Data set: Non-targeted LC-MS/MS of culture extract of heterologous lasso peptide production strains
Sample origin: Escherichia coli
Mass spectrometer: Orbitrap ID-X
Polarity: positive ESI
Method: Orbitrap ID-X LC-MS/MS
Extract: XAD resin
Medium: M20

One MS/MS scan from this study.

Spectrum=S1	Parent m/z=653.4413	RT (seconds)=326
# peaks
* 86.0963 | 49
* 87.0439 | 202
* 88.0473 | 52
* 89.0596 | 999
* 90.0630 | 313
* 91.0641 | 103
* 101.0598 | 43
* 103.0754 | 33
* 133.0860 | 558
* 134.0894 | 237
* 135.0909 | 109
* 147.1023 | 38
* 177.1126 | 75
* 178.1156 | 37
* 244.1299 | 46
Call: Small ions: 89.0596 C4H9O2+, 87.0439 C4H7O2+. Possible markers: 89.0596 (polyethylene glycol unit). Formula: undetermined. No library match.
